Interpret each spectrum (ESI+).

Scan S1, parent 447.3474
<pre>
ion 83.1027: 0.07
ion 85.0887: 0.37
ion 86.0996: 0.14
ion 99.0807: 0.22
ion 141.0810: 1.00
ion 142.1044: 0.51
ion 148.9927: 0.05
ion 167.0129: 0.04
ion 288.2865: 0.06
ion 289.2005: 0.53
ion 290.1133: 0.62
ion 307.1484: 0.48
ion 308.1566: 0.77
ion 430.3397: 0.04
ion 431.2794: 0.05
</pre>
Best ion formula, uncertain: C28H47O4+. A better scan would help confirm this. Some main peaks are unassigned, so the spectrum may be mixed. Elutes at 14.8 min.

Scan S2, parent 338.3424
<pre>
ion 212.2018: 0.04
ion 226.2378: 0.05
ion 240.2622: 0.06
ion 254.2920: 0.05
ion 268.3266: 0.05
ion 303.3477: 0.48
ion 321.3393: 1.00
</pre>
Best ion formula, uncertain: C22H44NO+. Confidence 0.59. Elutes at 14.2 min.
Assigned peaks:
- 212.2018: C13H26NO+

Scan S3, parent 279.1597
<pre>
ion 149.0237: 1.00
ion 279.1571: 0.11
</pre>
C16H23O4+; most likely C16H22O4 as [M+H]+. No structure assigned. Likely class: Benzene and substituted derivatives. Confidence 0.78. Elutes at 14.1 min.
Assigned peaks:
- 149.0237: C8H5O3+
- 279.1571: C16H23O4+ precursor
Candidates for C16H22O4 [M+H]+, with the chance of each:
- 30% Dibutyl phthalate, CCCCOC(=O)c1ccccc1C(=O)OCCCC
- 5% Octyl hydrogen phthalate, CCCCCCCCOC(=O)c1ccccc1C(=O)O
- 4% Diisobutyl phthalate, CC(C)COC(=O)c1ccccc1C(=O)OCC(C)C
- 61% none of these

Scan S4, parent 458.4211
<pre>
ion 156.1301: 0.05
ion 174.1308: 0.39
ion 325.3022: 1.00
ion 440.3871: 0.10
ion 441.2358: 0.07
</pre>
Best ion formula, uncertain: C27H56NO4+. A better scan would help confirm this. Elutes at 14.9 min.

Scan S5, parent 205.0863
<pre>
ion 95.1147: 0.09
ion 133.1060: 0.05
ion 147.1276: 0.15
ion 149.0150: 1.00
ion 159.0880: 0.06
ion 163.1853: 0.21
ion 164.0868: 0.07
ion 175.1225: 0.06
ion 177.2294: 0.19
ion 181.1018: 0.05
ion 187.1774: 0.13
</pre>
Ion formula C12H13O3+; adduct and structure open. A better scan would help confirm this. Some main peaks are unassigned, so the spectrum may be mixed. Elutes at 14.0 min.

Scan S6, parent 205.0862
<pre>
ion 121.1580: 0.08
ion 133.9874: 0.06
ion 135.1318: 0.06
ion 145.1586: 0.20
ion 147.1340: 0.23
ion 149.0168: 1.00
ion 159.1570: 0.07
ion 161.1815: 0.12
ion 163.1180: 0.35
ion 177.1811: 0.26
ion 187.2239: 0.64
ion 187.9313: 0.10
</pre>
Best ion formula, uncertain: C12H13O3+. A better scan would help confirm this. Some main peaks are unassigned, so the spectrum may be mixed. Elutes at 14.9 min.

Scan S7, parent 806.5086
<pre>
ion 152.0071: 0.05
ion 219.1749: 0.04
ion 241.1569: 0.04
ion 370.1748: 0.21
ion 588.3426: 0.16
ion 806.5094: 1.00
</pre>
Tentatively CC(C)Cc1cc(Cn2c(=O)n(Cc3cc(CC(C)C)c(O)c(C(C)(C)C)c3)c(=O)n(Cc3cc(CC(C)C)c(O)c(C(C)(C)C)c3)c2=O)cc(C(C)(C)C)c1O or a related isomer (C48H69N3O6, [M+Na]+). Likely class: Benzene and substituted derivatives. Confidence 0.51. Elutes at 14.4 min.
Assigned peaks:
- 152.0071: C3H3N3NaO3+
- 219.1749: C15H23O+
- 241.1569: C15H22NaO+
- 370.1748: C18H25N3NaO4+
- 806.5094: C48H69N3NaO6+ precursor
Candidates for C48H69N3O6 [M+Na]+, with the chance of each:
- 30% Irganox 3114, CC(C)(C)c1cc(Cn2c(=O)n(Cc3cc(C(C)(C)C)c(O)c(C(C)(C)C)c3)c(=O)n(Cc3cc(C(C)(C)C)c(O)c(C(C)(C)C)c3)c2=O)cc(C(C)(C)C)c1O
- 3% CC(C)Cc1cc(Cn2c(=O)n(Cc3cc(CC(C)C)c(O)c(C(C)(C)C)c3)c(=O)n(Cc3cc(CC(C)C)c(O)c(C(C)(C)C)c3)c2=O)cc(C(C)(C)C)c1O
- 67% none of these

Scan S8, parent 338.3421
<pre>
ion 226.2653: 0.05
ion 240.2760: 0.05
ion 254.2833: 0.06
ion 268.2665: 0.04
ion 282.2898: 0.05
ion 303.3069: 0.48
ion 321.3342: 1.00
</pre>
Ion formula C22H44NO+; adduct and structure open. A better scan would help confirm this. Some main peaks are unassigned, so the spectrum may be mixed. Elutes at 14.4 min.

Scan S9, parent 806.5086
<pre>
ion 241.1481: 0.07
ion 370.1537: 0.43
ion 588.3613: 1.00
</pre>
Best ion formula, uncertain: C48H69N3NaO6+. A better scan would help confirm this. Elutes at 14.4 min.

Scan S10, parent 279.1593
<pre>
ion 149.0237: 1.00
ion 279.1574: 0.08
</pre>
C16H23O4+; most likely C16H22O4 as [M+H]+. No structure assigned. Likely class: Benzene and substituted derivatives. A better scan would help confirm this. Confidence 0.82. Elutes at 14.5 min.
Assigned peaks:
- 149.0237: C8H5O3+
- 279.1574: C16H23O4+ precursor
Candidates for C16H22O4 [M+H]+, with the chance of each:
- 30% Dibutyl phthalate, CCCCOC(=O)c1ccccc1C(=O)OCCCC
- 6% Octyl hydrogen phthalate, CCCCCCCCOC(=O)c1ccccc1C(=O)O
- 5% Diisobutyl phthalate, CC(C)COC(=O)c1ccccc1C(=O)OCC(C)C
- 59% none of these

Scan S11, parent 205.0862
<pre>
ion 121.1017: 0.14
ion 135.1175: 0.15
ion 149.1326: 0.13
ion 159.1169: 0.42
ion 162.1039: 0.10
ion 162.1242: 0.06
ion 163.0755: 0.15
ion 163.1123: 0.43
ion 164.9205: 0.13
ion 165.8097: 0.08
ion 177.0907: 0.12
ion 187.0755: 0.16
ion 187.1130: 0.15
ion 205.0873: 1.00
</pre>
Best ion formula, uncertain: C12H13O3+. A better scan would help confirm this. Elutes at 14.8 min.

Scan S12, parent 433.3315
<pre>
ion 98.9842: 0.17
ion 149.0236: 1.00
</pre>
Best ion formula, uncertain: C27H45O4+. Confidence 0.58. Elutes at 13.9 min.
Assigned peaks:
- 149.0236: C8H5O3+
Candidates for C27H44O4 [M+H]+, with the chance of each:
- 16% 2-O-decyl 1-O-nonyl benzene-1,2-dicarboxylate, CCCCCCCCCCOC(=O)c1ccccc1C(=O)OCCCCCCCCC
- 84% none of these

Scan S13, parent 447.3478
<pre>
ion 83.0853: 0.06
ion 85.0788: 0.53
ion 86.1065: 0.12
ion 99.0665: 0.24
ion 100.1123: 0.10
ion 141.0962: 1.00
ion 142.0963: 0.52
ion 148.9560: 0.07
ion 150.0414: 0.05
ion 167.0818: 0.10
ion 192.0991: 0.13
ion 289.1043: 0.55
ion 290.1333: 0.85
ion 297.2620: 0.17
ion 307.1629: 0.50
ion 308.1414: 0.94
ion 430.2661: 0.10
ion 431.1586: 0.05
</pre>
Best ion formula, uncertain: C28H47O4+. A better scan would help confirm this. Some main peaks are unassigned, so the spectrum may be mixed. Elutes at 14.7 min.

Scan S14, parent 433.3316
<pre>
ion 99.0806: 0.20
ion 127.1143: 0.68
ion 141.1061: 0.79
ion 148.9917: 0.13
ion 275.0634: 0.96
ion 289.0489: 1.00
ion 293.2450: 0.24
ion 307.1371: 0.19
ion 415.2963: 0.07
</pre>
Best ion formula, uncertain: C27H45O4+. A better scan would help confirm this. Some main peaks are unassigned, so the spectrum may be mixed. Elutes at 14.5 min.

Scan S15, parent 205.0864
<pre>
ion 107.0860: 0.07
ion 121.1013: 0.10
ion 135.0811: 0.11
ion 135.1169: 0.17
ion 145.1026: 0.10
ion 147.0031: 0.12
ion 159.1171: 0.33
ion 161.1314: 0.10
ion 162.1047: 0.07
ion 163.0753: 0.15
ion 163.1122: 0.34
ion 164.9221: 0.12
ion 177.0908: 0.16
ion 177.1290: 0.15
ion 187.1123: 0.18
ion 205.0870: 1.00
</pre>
Best ion formula, uncertain: C12H13O3+. A better scan would help confirm this. Elutes at 14.1 min.

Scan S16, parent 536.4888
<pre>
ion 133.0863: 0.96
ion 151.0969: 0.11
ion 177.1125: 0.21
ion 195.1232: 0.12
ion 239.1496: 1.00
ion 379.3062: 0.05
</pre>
Fragments with one fitting formula: 151.0969 C6H15O4+, 133.0863 C6H13O3+. Possible markers: 133.0863 (polyethylene glycol unit). Elutes at 14.0 min.

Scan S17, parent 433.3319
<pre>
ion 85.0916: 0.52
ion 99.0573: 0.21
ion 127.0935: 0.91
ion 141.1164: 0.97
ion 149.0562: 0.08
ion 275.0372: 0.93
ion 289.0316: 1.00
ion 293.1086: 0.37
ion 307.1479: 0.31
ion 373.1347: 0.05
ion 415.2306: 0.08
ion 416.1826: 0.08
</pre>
Best ion formula, uncertain: C27H45O4+. A better scan would help confirm this. Some main peaks are unassigned, so the spectrum may be mixed. Elutes at 14.1 min.

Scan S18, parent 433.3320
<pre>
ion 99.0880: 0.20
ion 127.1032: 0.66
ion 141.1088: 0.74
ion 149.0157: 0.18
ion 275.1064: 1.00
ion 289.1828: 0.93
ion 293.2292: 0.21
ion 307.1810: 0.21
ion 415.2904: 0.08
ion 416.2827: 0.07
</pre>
Best ion formula, uncertain: C27H45O4+. A better scan would help confirm this. Some main peaks are unassigned, so the spectrum may be mixed. Elutes at 14.7 min.

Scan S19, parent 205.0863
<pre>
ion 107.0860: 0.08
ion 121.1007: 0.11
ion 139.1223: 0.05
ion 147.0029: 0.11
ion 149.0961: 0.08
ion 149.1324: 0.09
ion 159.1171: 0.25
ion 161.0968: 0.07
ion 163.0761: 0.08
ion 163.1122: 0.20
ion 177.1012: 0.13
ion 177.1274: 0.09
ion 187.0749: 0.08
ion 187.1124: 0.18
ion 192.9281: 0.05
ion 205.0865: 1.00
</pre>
Ion formula C12H13O3+; adduct and structure open. A better scan would help confirm this. Elutes at 14.0 min.

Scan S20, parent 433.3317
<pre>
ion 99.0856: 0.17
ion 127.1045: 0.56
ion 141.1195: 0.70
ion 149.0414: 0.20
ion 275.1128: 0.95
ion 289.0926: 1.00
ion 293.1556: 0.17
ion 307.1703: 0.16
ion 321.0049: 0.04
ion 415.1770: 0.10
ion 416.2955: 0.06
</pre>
Best ion formula, uncertain: C27H45O4+. A better scan would help confirm this. Some main peaks are unassigned, so the spectrum may be mixed. Elutes at 14.8 min.

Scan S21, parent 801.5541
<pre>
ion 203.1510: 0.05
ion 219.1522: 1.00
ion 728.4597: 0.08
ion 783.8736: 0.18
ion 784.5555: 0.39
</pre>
Best ion formula, uncertain: C48H73N4O6+. A better scan would help confirm this. Some main peaks are unassigned, so the spectrum may be mixed. Elutes at 14.3 min.

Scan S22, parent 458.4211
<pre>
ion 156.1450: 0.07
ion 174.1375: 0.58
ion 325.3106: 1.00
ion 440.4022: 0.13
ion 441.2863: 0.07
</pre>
Best ion formula, uncertain: C27H56NO4+. Confidence 0.68. Elutes at 14.6 min.
Assigned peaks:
- 325.3106: C21H41O2+

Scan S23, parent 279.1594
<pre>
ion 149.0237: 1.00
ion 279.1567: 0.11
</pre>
C16H23O4+; most likely C16H22O4 as [M+H]+. No structure assigned. A better scan would help confirm this. Confidence 0.83. Elutes at 13.9 min.
Assigned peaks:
- 149.0237: C8H5O3+
- 279.1567: C16H23O4+ precursor
Candidates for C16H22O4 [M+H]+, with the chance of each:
- 30% Dibutyl phthalate, CCCCOC(=O)c1ccccc1C(=O)OCCCC
- 6% Octyl hydrogen phthalate, CCCCCCCCOC(=O)c1ccccc1C(=O)O
- 4% Diisobutyl phthalate, CC(C)COC(=O)c1ccccc1C(=O)OCC(C)C
- 60% none of these

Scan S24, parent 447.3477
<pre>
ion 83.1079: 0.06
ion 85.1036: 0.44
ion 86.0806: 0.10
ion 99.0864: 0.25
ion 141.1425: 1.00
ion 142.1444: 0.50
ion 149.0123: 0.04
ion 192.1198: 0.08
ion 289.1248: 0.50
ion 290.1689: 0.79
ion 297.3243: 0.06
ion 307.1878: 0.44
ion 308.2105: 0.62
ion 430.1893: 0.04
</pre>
Best ion formula, uncertain: C28H47O4+. A better scan would help confirm this. Some main peaks are unassigned, so the spectrum may be mixed. Elutes at 14.9 min.

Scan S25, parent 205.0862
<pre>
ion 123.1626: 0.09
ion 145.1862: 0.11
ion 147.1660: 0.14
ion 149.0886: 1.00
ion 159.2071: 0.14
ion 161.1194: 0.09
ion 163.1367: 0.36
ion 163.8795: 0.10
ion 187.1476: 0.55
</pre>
Best ion formula, uncertain: C12H13O3+. A better scan would help confirm this. Some main peaks are unassigned, so the spectrum may be mixed. Elutes at 14.8 min.

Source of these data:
Acquired on: LTQ Velos ETD
This injection: method: lipidomics LC-MS/MS positive mode; run type: pooled QC
Data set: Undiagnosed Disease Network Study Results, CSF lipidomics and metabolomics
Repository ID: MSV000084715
